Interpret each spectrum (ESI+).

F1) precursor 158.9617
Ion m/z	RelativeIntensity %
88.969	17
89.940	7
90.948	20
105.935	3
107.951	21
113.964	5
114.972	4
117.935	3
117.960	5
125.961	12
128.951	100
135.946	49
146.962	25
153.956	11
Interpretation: Reads as inorganic or metal-containing ion. tR 220 s.

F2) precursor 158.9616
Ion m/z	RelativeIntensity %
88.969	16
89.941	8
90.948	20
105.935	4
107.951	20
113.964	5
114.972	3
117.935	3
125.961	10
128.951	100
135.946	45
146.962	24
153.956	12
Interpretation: Reads as inorganic or metal-containing ion. tR 123 s.

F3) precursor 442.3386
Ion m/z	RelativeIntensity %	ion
79.874	3
99.081	5	C6H11O+
115.076	7	C6H11O2+
117.091	100	C6H13O2+
123.955	4
175.133	48	C9H19O3+
233.176	15	C12H25O4+
251.186	11	C12H27O5+
277.214	4
308.770	6
308.804	5
351.779	4
425.311	15	C21H45O8+
Interpretation: Tentatively PPG (7), CC(O)COC(C)COC(C)COC(C)COC(C)COC(C)COC(C)CO (C21H44O8, [M+NH4]+). tR 254 s.
Chance of each structure for C21H44O8 [M+NH4]+: PPG (7), CC(O)COC(C)COC(C)COC(C)COC(C)COC(C)COC(C)CO (0.67); CC(O)COCC(C)OCC(C)OCC(C)OCC(C)OCC(C)OCC(C)O (0.04); none of these (0.29)

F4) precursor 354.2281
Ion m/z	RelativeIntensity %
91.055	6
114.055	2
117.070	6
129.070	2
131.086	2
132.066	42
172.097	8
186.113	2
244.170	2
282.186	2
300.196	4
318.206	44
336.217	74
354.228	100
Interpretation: Ion C19H32NO5+, likely [M+H]+ of C19H31NO5; structure open. tR 174 s.

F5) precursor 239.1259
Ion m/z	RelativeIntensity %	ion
89.061	5	C4H9O2+
90.977	9
123.042	37	C5H8NaO2+
165.089	100	C8H14NaO2+
192.913	8
239.127	51	C11H20NaO4+ (precursor)
Interpretation: Ion C11H20NaO4+, likely [M+Na]+ of C11H20O4; structure open. This scan alone may not settle the call. tR 227 s.

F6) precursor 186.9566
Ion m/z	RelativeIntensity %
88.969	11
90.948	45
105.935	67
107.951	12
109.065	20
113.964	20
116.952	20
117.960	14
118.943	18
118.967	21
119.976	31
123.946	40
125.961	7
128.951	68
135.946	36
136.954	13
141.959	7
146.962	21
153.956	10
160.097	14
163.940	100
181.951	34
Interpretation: Reads as inorganic or metal-containing ion. tR 171 s.

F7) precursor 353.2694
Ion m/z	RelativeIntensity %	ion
79.055	36	C6H7+
81.071	74	C6H9+
83.086	74	C6H11+
93.070	64	C7H9+
95.086	82	C7H11+
97.065	17	C6H9O+
97.102	19	C7H13+
107.086	40	C8H11+
109.102	71	C8H13+
111.081	17	C7H11O+
121.102	45	C9H13+
127.112	100	C8H15O+
135.117	55	C10H15+
149.133	31	C11H17+
153.128	19	C10H17O+
163.112	15	C11H15O+
163.149	14	C12H19+
233.227	27	C17H29+
243.211	22	C18H27+
261.221	53
279.232	50
353.269	93	C21H37O4+ (precursor)
Interpretation: A weak lead: MG 18:2;O, C21H38O5, [M+H-H2O]+. tR 280 s.

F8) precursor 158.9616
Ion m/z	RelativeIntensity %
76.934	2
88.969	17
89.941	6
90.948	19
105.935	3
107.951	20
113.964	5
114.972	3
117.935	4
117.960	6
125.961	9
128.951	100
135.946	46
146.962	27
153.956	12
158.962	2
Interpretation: Reads as inorganic or metal-containing ion. tR 241 s.

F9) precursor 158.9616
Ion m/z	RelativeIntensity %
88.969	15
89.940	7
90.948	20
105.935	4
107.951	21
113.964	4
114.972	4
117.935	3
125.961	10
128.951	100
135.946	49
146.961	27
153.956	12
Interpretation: Reads as inorganic or metal-containing ion. tR 148 s.

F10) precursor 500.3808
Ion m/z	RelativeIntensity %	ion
99.081	5	C6H11O+
115.076	11	C6H11O2+
117.091	100	C6H13O2+
144.953	5
175.133	46	C9H19O3+
233.176	19	C12H25O4+
291.221	6
308.698	5
308.740	9
309.229	5	C15H33O6+
483.356	14	C24H51O9+
Interpretation: Tentatively PPG (8), CC(O)COC(C)COC(C)COC(C)COC(C)COC(C)COC(C)COC(C)CO (C24H50O9, [M+NH4]+). tR 270 s.
Chance of each structure for C24H50O9 [M+NH4]+: PPG (8), CC(O)COC(C)COC(C)COC(C)COC(C)COC(C)COC(C)COC(C)CO (0.65); OCCCOCCCOCCCOCCCOCCCOCCCOCCCOCCCO (0.05); CC(O)COC(C)COC(C)COC(C)COCC(C)OCC(C)OCC(C)OCC(C)O (0.04); none of these (0.26)

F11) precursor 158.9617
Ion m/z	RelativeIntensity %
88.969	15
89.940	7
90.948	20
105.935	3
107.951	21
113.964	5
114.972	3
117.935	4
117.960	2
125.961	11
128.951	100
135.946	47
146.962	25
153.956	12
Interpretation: Reads as inorganic or metal-containing ion. tR 189 s.

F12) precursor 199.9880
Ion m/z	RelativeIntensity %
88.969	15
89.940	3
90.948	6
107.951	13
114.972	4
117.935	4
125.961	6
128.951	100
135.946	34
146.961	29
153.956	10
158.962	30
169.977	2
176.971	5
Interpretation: Reads as inorganic or metal-containing ion. tR 175 s.

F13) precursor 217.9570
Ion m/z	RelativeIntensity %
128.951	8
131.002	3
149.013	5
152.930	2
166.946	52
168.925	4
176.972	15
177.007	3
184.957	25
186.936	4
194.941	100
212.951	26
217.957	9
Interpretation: Reads as inorganic or metal-containing ion. tR 160 s.

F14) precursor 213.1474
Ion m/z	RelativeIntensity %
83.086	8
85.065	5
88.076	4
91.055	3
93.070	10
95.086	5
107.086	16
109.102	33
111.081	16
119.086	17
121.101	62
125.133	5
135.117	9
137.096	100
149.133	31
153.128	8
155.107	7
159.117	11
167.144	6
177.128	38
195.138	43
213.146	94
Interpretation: Precursor loses H2O to 195.138, 2 H2O to 177.128, 3 H2O to 159.117, CH2O2 + H2O to 149.133. Fragments with one fitting formula: 155.107 C9H15O2+, 153.128 C10H17O+, 149.133 C11H17+, 137.096 C9H13O+, 135.117 C10H15+, 125.133 C9H17+, 121.101 C9H13+, 111.081 C7H11O+, 109.102 C8H13+, 107.086 C8H11+, 95.086 C7H11+, 93.070 C7H9+, 83.086 C6H11+. tR 258 s.

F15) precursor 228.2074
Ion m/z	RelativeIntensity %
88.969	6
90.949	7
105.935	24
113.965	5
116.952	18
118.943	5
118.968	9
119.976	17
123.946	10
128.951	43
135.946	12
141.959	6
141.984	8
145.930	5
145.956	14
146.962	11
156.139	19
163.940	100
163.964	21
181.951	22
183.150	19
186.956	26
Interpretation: Reads as inorganic or metal-containing ion. tR 241 s.

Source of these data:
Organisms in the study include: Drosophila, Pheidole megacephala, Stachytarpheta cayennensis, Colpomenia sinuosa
Mass spectrometer: Q Exactive
Sample: method: C18 reverse phase, positive mode, Q Exactive; latitude and longitude as deposited: 21.63 N, 158.04 W; extract: methanol-water (7:3)
Project: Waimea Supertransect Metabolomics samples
